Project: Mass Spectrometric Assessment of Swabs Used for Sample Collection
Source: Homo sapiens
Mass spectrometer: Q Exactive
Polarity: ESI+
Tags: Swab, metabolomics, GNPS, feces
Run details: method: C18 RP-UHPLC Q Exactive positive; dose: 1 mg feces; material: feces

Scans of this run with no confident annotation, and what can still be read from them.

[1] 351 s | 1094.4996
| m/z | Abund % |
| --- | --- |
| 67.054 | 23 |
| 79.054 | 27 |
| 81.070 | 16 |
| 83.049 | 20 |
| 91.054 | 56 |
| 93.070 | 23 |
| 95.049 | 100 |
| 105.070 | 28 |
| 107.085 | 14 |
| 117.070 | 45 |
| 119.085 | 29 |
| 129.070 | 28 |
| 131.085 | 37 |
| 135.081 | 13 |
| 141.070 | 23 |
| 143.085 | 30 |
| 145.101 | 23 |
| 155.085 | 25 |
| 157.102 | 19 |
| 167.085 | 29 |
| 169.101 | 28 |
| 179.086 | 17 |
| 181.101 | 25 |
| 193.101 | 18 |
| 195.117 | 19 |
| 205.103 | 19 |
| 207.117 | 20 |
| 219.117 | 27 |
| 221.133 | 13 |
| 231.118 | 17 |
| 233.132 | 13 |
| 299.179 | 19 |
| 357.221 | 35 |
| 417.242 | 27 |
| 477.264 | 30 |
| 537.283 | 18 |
Low-mass fragments fit 169.101 C13H13+, 157.102 C12H13+, 155.085 C12H11+, 145.101 C11H13+, 143.085 C11H11+, 141.070 C11H9+, 135.081 C9H11O+, 131.085 C10H11+, 129.070 C10H9+, 119.085 C9H11+, 117.070 C9H9+, 107.085 C8H11+, 105.070 C8H9+, 93.070 C7H9+, 91.054 C7H7+, 81.070 C6H9+, 79.054 C6H7+, 67.054 C5H7+.

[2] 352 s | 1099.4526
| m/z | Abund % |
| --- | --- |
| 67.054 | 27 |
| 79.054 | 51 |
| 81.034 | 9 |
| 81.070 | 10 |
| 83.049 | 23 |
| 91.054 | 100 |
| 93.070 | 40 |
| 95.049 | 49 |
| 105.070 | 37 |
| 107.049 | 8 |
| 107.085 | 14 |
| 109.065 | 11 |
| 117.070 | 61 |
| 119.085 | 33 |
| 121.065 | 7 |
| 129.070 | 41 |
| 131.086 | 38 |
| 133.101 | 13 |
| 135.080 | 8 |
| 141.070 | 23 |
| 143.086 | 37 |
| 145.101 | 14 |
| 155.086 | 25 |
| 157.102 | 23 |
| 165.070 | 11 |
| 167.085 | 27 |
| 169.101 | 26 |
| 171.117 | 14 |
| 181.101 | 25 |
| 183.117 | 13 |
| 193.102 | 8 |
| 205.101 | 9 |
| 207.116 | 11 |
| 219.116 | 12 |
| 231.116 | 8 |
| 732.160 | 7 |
Low-mass fragments fit 171.117 C13H15+, 169.101 C13H13+, 157.102 C12H13+, 155.086 C12H11+, 145.101 C11H13+, 143.086 C11H11+, 141.070 C11H9+, 133.101 C10H13+, 131.086 C10H11+, 129.070 C10H9+, 119.085 C9H11+, 117.070 C9H9+, 109.065 C7H9O+, 107.085 C8H11+, 105.070 C8H9+, 93.070 C7H9+, 91.054 C7H7+, 83.049 C5H7O+, 81.070 C6H9+, 81.034 C5H5O+, 79.054 C6H7+, 67.054 C5H7+.

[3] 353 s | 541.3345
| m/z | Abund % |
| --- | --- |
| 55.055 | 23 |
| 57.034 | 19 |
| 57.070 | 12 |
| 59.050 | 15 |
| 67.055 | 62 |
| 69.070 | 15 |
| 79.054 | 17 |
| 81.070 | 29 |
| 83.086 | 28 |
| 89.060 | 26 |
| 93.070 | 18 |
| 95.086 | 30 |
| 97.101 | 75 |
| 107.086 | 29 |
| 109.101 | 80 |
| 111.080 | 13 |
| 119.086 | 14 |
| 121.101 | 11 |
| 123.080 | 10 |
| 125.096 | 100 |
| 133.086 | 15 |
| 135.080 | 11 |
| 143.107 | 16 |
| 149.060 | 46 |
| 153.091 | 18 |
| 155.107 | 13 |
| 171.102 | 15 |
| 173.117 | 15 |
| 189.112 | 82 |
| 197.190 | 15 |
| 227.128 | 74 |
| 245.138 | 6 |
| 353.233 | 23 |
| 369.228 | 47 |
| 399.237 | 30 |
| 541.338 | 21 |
Low-mass fragments fit 121.101 C9H13+, 119.086 C9H11+, 109.101 C8H13+, 107.086 C8H11+, 97.101 C7H13+, 95.086 C7H11+, 93.070 C7H9+, 89.060 C4H9O2+, 83.086 C6H11+, 81.070 C6H9+, 79.054 C6H7+, 69.070 C5H9+, 67.055 C5H7+, 59.050 C3H7O+, 57.070 C4H9+, 57.034 C3H5O+, 55.055 C4H7+. Tentative formulas, best first: C29H49O9+, score 0.26.

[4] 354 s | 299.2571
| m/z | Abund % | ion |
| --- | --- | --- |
| 55.055 | 22 | C4H7+ |
| 57.070 | 75 | C4H9+ |
| 67.055 | 41 | C5H7+ |
| 69.070 | 61 | C5H9+ |
| 71.086 | 89 | C5H11+ |
| 79.054 | 11 | C6H7+ |
| 81.070 | 100 | C6H9+ |
| 83.086 | 66 | C6H11+ |
| 85.101 | 30 | C6H13+ |
| 93.070 | 16 | C7H9+ |
| 95.085 | 94 | C7H11+ |
| 97.101 | 69 | C7H13+ |
| 105.070 | 11 | C8H9+ |
| 107.085 | 21 | C8H11+ |
| 109.101 | 51 | C8H13+ |
| 111.117 | 26 | C8H15+ |
| 119.085 | 17 | C9H11+ |
| 121.101 | 18 | C9H13+ |
| 123.117 | 37 | C9H15+ |
| 133.101 | 24 | C10H13+ |
| 135.117 | 13 | C10H15+ |
| 137.132 | 18 | C10H17+ |
| 141.127 | 37 | C9H17O+ |
| 147.117 | 18 | C11H15+ |
| 149.133 | 12 | C11H17+ |
| 151.112 | 10 | C10H15O+ |
| 155.143 | 36 | C10H19O+ |
| 161.132 | 17 | C12H17+ |
| 163.148 | 10 | C12H19+ |
| 165.127 | 10 |  |
| 175.148 | 12 |  |
| 245.226 | 29 | C18H29+ (loss of 3 H2O) |
| 253.252 | 11 | C17H33O+ (loss of CH2O2) |
| 263.237 | 19 | C18H31O+ (loss of 2 H2O) |
| 281.247 | 10 | C18H33O2+ (loss of H2O) |
| 299.257 | 13 | C18H35O3+ precursor |
C18H35O3+; most likely C18H34O3 as [M+H]+. No structure assigned. Likely class: Fatty Acyls.
Candidates for C18H34O3 [M+H]+, with the chance of each: 0.30 9-Oxooctadecanoic acid, CCCCCCCCCC(=O)CCCCCCCC(=O)O; 0.05 10-Oxooctadecanoic acid, CCCCCCCCC(=O)CCCCCCCCC(=O)O; 0.04 FA 18:1+1O, CCCCCCCCC1OC1CCCCCCCC(=O)O; 0.61 not listed

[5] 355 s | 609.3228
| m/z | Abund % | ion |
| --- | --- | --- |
| 55.055 | 4 | C4H7+ |
| 58.002 | 2 |  |
| 67.055 | 12 | C5H7+ |
| 79.054 | 2 | C6H7+ |
| 81.070 | 3 | C6H9+ |
| 83.086 | 9 | C6H11+ |
| 89.060 | 4 | C4H9O2+ |
| 93.070 | 4 | C7H9+ |
| 95.085 | 10 | C7H11+ |
| 97.101 | 19 | C7H13+ |
| 99.080 | 2 | C6H11O+ |
| 107.086 | 8 | C8H11+ |
| 109.101 | 14 | C8H13+ |
| 110.105 | 2 |  |
| 111.081 | 4 | C7H11O+ |
| 119.086 | 2 | C9H11+ |
| 125.096 | 17 | C8H13O+ |
| 133.085 | 2 | C6H13O3+ |
| 133.101 | 2 | C10H13+ |
| 135.080 | 2 | C9H11O+ |
| 135.117 | 3 | C10H15+ |
| 155.106 | 3 | C9H15O2+ |
| 177.091 | 2 | C11H13O2+ |
| 189.112 | 11 | C9H17O4+ |
| 195.099 | 20 | C9H16NaO3+ |
| 211.094 | 29 | C9H16NaO4+ |
| 227.127 | 23 | C12H19O4+ |
| 304.135 | 2 |  |
| 335.969 | 2 |  |
| 421.220 | 33 | C21H34NaO7+ |
| 437.215 | 10 |  |
| 443.526 | 2 |  |
| 578.374 | 2 |  |
| 609.323 | 100 | C30H50NaO11+ precursor |
Tentative composition C30H50NaO11+.

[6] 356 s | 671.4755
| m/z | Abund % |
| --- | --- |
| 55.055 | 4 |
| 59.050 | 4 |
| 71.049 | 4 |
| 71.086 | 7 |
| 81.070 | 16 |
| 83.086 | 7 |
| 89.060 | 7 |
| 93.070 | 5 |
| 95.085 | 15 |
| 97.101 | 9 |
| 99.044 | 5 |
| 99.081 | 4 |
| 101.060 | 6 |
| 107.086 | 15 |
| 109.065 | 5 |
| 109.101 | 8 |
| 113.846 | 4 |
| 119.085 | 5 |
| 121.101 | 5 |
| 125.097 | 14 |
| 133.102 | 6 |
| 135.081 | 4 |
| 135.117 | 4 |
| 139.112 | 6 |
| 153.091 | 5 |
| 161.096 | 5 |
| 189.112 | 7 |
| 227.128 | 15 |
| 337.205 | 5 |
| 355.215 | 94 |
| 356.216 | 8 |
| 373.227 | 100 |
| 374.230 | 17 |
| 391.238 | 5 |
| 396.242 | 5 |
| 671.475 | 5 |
Low-mass fragments fit 133.102 C10H13+, 125.097 C8H13O+, 121.101 C9H13+, 119.085 C9H11+, 109.101 C8H13+, 107.086 C8H11+, 99.044 C5H7O2+, 97.101 C7H13+, 95.085 C7H11+, 93.070 C7H9+, 89.060 C4H9O2+, 83.086 C6H11+, 81.070 C6H9+, 71.086 C5H11+. Tentative formulas, best first: C36H68N2O7P+, score 0.15.

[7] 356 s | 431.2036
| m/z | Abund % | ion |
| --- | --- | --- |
| 55.055 | 3 | C4H7+ |
| 57.070 | 4 | C4H9+ |
| 67.054 | 8 | C5H7+ |
| 69.070 | 8 | C5H9+ |
| 71.086 | 5 | C5H11+ |
| 81.070 | 14 | C6H9+ |
| 83.086 | 9 | C6H11+ |
| 93.070 | 12 | C7H9+ |
| 95.049 | 3 | C6H7O+ |
| 95.085 | 17 | C7H11+ |
| 99.044 | 10 | C5H7O2+ |
| 99.080 | 4 | C6H11O+ |
| 105.033 | 9 | C7H5O+ |
| 107.085 | 11 | C8H11+ |
| 109.101 | 15 | C8H13+ |
| 113.096 | 4 | C7H13O+ |
| 119.085 | 11 | C9H11+ |
| 121.101 | 11 | C9H13+ |
| 123.117 | 3 | C9H15+ |
| 125.096 | 5 | C8H13O+ |
| 127.112 | 4 | C8H15O+ |
| 133.101 | 4 | C10H13+ |
| 135.117 | 10 | C10H15+ |
| 145.101 | 5 | C11H13+ |
| 147.117 | 10 | C11H15+ |
| 149.060 | 18 | C9H9O2+ |
| 149.132 | 4 | C11H17+ |
| 157.101 | 4 | C12H13+ |
| 159.116 | 5 | C12H15+ |
| 161.132 | 4 | C12H17+ |
| 163.076 | 3 | C10H11O2+ |
| 173.132 | 4 | C13H17+ |
| 175.148 | 4 | C13H19+ |
| 309.165 | 4 |  |
| 413.303 | 4 |  |
| 431.202 | 100 | C22H32NaO7+ precursor |
Tentative composition C22H32NaO7+.

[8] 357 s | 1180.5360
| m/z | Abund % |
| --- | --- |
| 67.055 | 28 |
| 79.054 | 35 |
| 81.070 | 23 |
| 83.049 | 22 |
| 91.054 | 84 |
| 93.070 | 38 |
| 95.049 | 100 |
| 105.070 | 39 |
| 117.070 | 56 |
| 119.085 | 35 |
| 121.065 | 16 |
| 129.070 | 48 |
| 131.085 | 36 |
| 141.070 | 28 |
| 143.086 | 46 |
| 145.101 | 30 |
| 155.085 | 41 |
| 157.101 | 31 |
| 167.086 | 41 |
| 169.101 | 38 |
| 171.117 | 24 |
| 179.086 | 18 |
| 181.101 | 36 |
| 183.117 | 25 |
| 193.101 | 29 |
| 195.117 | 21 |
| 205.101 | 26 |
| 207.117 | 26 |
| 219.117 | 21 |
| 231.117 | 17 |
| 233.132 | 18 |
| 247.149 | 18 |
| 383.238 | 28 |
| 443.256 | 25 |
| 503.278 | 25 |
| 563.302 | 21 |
Low-mass fragments fit 171.117 C13H15+, 169.101 C13H13+, 157.101 C12H13+, 155.085 C12H11+, 145.101 C11H13+, 143.086 C11H11+, 141.070 C11H9+, 131.085 C10H11+, 129.070 C10H9+, 121.065 C8H9O+, 119.085 C9H11+, 117.070 C9H9+, 105.070 C8H9+, 93.070 C7H9+, 91.054 C7H7+, 83.049 C5H7O+, 81.070 C6H9+, 79.054 C6H7+, 67.055 C5H7+.

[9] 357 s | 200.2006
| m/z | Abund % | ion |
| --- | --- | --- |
| 55.055 | 1 |  |
| 55.935 | 1 |  |
| 57.070 | 7 | C4H9+ |
| 69.070 | 1 | C5H9+ |
| 71.049 | 1 | C4H7O+ |
| 71.086 | 3 | C5H11+ |
| 74.060 | 3 | C3H8NO+ |
| 74.097 | 1 | C4H12N+ |
| 81.070 | 1 |  |
| 83.086 | 1 | C6H11+ |
| 85.101 | 1 |  |
| 86.060 | 1 |  |
| 88.076 | 17 | C4H10NO+ |
| 88.968 | 1 |  |
| 90.948 | 1 |  |
| 95.085 | 1 | C7H11+ |
| 100.076 | 1 | C5H10NO+ |
| 102.091 | 10 | C5H12NO+ (loss of C7H14) |
| 114.971 | 1 |  |
| 115.979 | 1 |  |
| 116.107 | 3 | C6H14NO+ (loss of C6H12) |
| 117.959 | 1 |  |
| 125.961 | 1 |  |
| 128.951 | 6 |  |
| 130.122 | 1 | C7H16NO+ (loss of C5H10) |
| 131.974 | 3 |  |
| 135.945 | 2 |  |
| 146.961 | 4 |  |
| 149.985 | 2 |  |
| 153.956 | 1 |  |
| 158.154 | 1 |  |
| 158.962 | 2 |  |
| 159.969 | 1 |  |
| 176.972 | 1 |  |
| 177.980 | 1 |  |
| 200.201 | 100 | C12H26NO+ precursor |
[M+H]+ of C12H25NO; a weak lead is Dodecanamide, CCCCCCCCCCCC(N)=O or something close to it.
Candidates for C12H25NO [M+H]+, with the chance of each: 0.64 Dodecanamide, CCCCCCCCCCCC(N)=O; 0.36 not listed

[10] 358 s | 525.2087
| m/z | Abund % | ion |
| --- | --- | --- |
| 55.055 | 2 | C4H7+ |
| 67.055 | 2 | C5H7+ |
| 69.070 | 2 | C5H9+ |
| 81.070 | 6 | C6H9+ |
| 83.086 | 2 | C6H11+ |
| 89.060 | 4 | C4H9O2+ |
| 93.070 | 4 | C7H9+ |
| 95.086 | 5 | C7H11+ |
| 97.065 | 2 | C6H9O+ |
| 97.102 | 2 | C7H13+ |
| 99.044 | 5 | C5H7O2+ |
| 105.034 | 4 | C7H5O+ |
| 105.070 | 1 |  |
| 107.086 | 4 | C8H11+ |
| 109.101 | 4 | C8H13+ |
| 119.086 | 2 | C9H11+ |
| 121.102 | 2 | C9H13+ |
| 125.097 | 2 | C8H13O+ |
| 133.102 | 2 | C10H13+ |
| 135.117 | 2 | C10H15+ |
| 143.108 | 2 | C8H15O2+ |
| 151.113 | 2 | C10H15O+ |
| 155.107 | 2 | C9H15O2+ |
| 157.083 | 35 | C6H14NaO3+ |
| 161.134 | 1 |  |
| 165.091 | 2 | C10H13O2+ |
| 175.149 | 2 | C13H19+ |
| 189.017 | 4 | C8H6NaO4+ |
| 261.109 | 33 | C13H18NaO4+ |
| 261.134 | 1 |  |
| 262.116 | 1 |  |
| 305.098 | 19 | C14H18NaO6+ |
| 345.134 | 1 | C19H21O6+ |
| 403.176 | 6 | C22H27O7+ |
| 409.126 | 10 | C21H22NaO7+ |
| 525.213 | 100 | C27H34NaO9+ precursor |
C27H34NaO9+; most likely C27H34O9 as [M+Na]+. No structure assigned.

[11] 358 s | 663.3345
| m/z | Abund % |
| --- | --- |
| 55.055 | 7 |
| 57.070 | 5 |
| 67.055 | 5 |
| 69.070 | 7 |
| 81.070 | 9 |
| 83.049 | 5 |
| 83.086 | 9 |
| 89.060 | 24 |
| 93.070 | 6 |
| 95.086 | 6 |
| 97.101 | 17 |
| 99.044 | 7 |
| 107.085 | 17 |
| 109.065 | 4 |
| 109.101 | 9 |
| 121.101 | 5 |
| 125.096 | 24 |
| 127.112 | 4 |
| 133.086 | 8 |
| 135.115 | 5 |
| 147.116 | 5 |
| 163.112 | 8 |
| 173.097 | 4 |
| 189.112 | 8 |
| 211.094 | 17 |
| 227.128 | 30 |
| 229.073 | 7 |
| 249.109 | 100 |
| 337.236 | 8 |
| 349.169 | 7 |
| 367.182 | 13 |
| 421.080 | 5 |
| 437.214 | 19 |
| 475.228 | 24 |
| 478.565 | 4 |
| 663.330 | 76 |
Low-mass fragments fit 133.086 C6H13O3+, 121.101 C9H13+, 109.101 C8H13+, 107.085 C8H11+, 97.101 C7H13+, 95.086 C7H11+, 93.070 C7H9+, 89.060 C4H9O2+, 83.086 C6H11+, 83.049 C5H7O+, 81.070 C6H9+, 69.070 C5H9+, 67.055 C5H7+, 55.055 C4H7+.

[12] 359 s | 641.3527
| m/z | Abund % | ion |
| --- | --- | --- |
| 55.055 | 11 | C4H7+ |
| 59.050 | 10 | C3H7O+ |
| 67.055 | 24 | C5H7+ |
| 69.070 | 9 | C5H9+ |
| 71.086 | 11 | C5H11+ |
| 79.054 | 22 | C6H7+ |
| 81.070 | 33 | C6H9+ |
| 83.085 | 23 | C6H11+ |
| 87.044 | 9 | C4H7O2+ |
| 89.060 | 55 | C4H9O2+ |
| 93.070 | 24 | C7H9+ |
| 95.085 | 34 | C7H11+ |
| 97.101 | 43 | C7H13+ |
| 101.060 | 57 | C5H9O2+ |
| 102.068 | 8 |  |
| 107.085 | 36 | C8H11+ |
| 109.101 | 32 | C8H13+ |
| 119.086 | 13 | C9H11+ |
| 121.065 | 8 | C8H9O+ |
| 121.101 | 22 | C9H13+ |
| 125.096 | 61 | C8H13O+ |
| 133.086 | 34 | C6H13O3+ |
| 133.101 | 9 | C10H13+ |
| 135.080 | 10 | C9H11O+ |
| 135.117 | 35 | C10H15+ |
| 145.101 | 19 | C11H13+ |
| 149.060 | 29 | C9H9O2+ |
| 151.112 | 10 | C10H15O+ |
| 153.090 | 10 | C9H13O2+ |
| 163.112 | 32 | C11H15O+ |
| 189.112 | 37 | C9H17O4+ |
| 227.128 | 100 | C12H19O4+ |
| 325.273 | 13 | C20H37O3+ |
| 397.220 | 31 | C21H33O7+ |
| 415.232 | 8 | C21H35O8+ |
| 453.247 | 26 | C24H37O8+ |
C33H53O12+; most likely C33H52O12 as [M+H]+. No structure assigned. This scan alone may not settle the call.

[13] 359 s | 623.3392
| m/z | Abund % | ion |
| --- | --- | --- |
| 55.055 | 5 | C4H7+ |
| 67.054 | 5 | C5H7+ |
| 71.086 | 4 | C5H11+ |
| 73.029 | 15 | C3H5O2+ |
| 73.065 | 3 | C4H9O+ |
| 79.054 | 3 | C6H7+ |
| 81.070 | 13 | C6H9+ |
| 83.086 | 10 | C6H11+ |
| 87.044 | 10 | C4H7O2+ |
| 89.060 | 42 | C4H9O2+ |
| 93.070 | 4 | C7H9+ |
| 95.085 | 10 | C7H11+ |
| 97.101 | 21 | C7H13+ |
| 105.070 | 3 | C8H9+ |
| 106.050 | 12 |  |
| 107.085 | 11 | C8H11+ |
| 109.101 | 6 | C8H13+ |
| 121.101 | 5 | C9H13+ |
| 123.117 | 14 | C9H15+ |
| 125.096 | 22 | C8H13O+ |
| 133.086 | 19 | C6H13O3+ |
| 133.101 | 11 | C10H13+ |
| 140.068 | 3 |  |
| 153.091 | 3 | C9H13O2+ |
| 171.101 | 3 | C9H15O3+ |
| 173.096 | 4 | C12H13O+ |
| 177.112 | 11 | C8H17O4+ |
| 189.112 | 14 | C9H17O4+ |
| 209.115 | 57 | C10H18NaO3+ |
| 211.094 | 29 | C9H16NaO4+ |
| 227.128 | 34 | C12H19O4+ |
| 425.342 | 10 | C29H45O2+ |
| 435.235 | 35 |  |
| 437.215 | 21 |  |
| 447.348 | 4 | C28H47O4+ |
| 623.339 | 100 | C31H52NaO11+ precursor |
Tentative composition C31H52NaO11+.

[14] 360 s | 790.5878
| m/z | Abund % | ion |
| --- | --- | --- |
| 57.034 | 7 | C3H5O+ |
| 59.050 | 100 | C3H7O+ |
| 60.053 | 1 |  |
| 81.070 | 1 |  |
| 87.044 | 1 |  |
| 99.080 | 2 |  |
| 101.096 | 2 |  |
| 115.075 | 5 | C6H11O2+ |
| 117.091 | 37 | C6H13O2+ |
| 175.133 | 14 | C9H19O3+ |
| 233.175 | 4 | C12H25O4+ |
| 447.348 | 3 |  |
[M+NH4]+ of C39H80O14, probably CC(O)COC(C)COC(C)COC(C)COC(C)COC(C)COC(C)COC(C)COC(C)COC(C)COC(C)COC(C)COC(C)CO. Likely class: Organooxygen compounds.
Candidates for C39H80O14 [M+NH4]+, with the chance of each: 0.77 CC(O)COC(C)COC(C)COC(C)COC(C)COC(C)COC(C)COC(C)COC(C)COC(C)COC(C)COC(C)COC(C)CO; 0.23 not listed

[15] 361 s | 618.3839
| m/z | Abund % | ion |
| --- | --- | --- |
| 55.055 | 12 | C4H7+ |
| 67.055 | 14 | C5H7+ |
| 69.070 | 4 | C5H9+ |
| 73.029 | 3 |  |
| 80.055 | 4 |  |
| 81.070 | 22 | C6H9+ |
| 83.086 | 17 | C6H11+ |
| 87.044 | 9 | C4H7O2+ |
| 89.060 | 32 | C4H9O2+ |
| 93.070 | 11 | C7H9+ |
| 95.086 | 5 | C7H11+ |
| 97.101 | 32 | C7H13+ |
| 107.086 | 15 | C8H11+ |
| 109.101 | 13 | C8H13+ |
| 111.080 | 5 | C7H11O+ |
| 121.101 | 8 | C9H13+ |
| 123.117 | 25 | C9H15+ |
| 125.096 | 53 | C8H13O+ |
| 133.086 | 19 | C6H13O3+ |
| 133.101 | 9 | C10H13+ |
| 135.081 | 7 | C9H11O+ |
| 151.111 | 5 | C10H15O+ |
| 153.091 | 8 | C9H13O2+ |
| 171.102 | 5 | C9H15O3+ |
| 187.133 | 17 | C10H19O3+ |
| 189.112 | 45 | C9H17O4+ |
| 213.111 | 4 | C11H17O4+ |
| 227.106 | 3 |  |
| 227.128 | 100 | C12H19O4+ |
| 227.150 | 4 |  |
| 245.137 | 9 | C12H21O5+ |
| 397.222 | 32 | C21H33O7+ |
| 413.254 | 51 | C22H37O7+ |
| 414.256 | 3 |  |
| 415.233 | 22 | C21H35O8+ |
| 583.347 | 13 | C31H51O10+ (loss of H2O + NH3) |
Tentative composition C31H56NO11+.

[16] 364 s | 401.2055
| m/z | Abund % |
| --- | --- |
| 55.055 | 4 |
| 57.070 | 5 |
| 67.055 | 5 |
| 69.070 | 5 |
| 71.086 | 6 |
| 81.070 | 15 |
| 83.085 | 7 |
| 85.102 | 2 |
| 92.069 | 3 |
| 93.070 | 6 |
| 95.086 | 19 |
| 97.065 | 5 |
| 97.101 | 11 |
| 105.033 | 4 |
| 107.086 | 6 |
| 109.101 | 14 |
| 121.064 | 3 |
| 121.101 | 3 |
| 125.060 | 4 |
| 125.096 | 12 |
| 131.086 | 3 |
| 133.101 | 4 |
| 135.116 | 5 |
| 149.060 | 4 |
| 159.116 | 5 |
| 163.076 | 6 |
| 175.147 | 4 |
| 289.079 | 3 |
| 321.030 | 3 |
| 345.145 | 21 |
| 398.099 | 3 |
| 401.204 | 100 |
Low-mass fragments fit 159.116 C12H15+, 135.116 C10H15+, 133.101 C10H13+, 131.086 C10H11+, 125.060 C7H9O2+, 121.101 C9H13+, 109.101 C8H13+, 107.086 C8H11+, 97.101 C7H13+, 95.086 C7H11+, 93.070 C7H9+, 85.102 C6H13+, 83.085 C6H11+, 81.070 C6H9+, 71.086 C5H11+, 69.070 C5H9+, 67.055 C5H7+, 57.070 C4H9+, 55.055 C4H7+. Tentative formulas, best first: C22H29N2O5+, score 0.15.
